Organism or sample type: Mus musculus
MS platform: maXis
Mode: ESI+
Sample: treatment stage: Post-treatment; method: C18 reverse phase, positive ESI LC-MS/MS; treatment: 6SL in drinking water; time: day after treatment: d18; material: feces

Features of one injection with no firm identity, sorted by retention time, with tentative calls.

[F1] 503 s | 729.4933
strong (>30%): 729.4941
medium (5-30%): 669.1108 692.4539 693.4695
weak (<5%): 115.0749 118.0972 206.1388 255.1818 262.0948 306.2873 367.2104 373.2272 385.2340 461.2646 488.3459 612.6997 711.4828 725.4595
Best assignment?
Precursor loses H2O to 711.4828, 2 H2O to 693.4695. Small ions: 118.0972 C4H12N3O+.

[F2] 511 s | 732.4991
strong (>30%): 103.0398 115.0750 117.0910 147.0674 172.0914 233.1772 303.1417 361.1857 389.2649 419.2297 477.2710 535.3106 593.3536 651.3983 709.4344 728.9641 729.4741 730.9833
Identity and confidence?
No confident match or formula.

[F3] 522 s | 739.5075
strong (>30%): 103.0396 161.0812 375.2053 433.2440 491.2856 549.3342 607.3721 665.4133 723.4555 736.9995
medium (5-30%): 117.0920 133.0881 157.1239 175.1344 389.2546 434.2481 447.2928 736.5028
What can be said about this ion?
Small ions: 117.0920 C6H13O2+.

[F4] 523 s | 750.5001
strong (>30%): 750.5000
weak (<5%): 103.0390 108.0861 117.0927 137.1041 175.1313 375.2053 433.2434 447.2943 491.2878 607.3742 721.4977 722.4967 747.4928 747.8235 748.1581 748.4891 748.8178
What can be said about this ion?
Small ions: 103.0390 C4H7O3+.

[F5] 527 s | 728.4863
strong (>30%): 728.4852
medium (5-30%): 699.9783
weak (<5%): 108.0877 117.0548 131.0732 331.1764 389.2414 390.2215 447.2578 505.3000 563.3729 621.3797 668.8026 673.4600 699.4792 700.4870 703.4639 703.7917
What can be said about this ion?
Precursor loses CO to 700.4870. Small ions: 117.0548 C5H9O3+.

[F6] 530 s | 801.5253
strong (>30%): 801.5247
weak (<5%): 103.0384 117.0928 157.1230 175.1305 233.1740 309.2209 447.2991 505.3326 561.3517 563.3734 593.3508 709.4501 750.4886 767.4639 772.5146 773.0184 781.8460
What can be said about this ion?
Small ions: 157.1230 C9H17O2+, 103.0384 C4H7O3+.

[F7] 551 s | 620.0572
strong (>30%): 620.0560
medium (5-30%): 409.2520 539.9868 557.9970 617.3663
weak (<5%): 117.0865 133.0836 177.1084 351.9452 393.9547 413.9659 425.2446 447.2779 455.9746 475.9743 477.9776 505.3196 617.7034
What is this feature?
Reads as inorganic or metal-containing ion. A better scan would help confirm this. Confidence 0.74.

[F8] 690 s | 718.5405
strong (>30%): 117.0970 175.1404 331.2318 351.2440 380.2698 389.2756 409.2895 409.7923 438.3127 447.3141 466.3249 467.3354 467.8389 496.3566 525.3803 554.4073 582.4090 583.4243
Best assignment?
Ion formula probably C39H77NO8P+. A better scan would help confirm this.

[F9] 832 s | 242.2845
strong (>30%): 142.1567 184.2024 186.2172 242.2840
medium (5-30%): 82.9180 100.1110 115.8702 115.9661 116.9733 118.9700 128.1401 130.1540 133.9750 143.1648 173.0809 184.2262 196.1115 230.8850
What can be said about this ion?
Composition C16H36N+; not identified further. Much of the strong signal is not assigned to this ion.
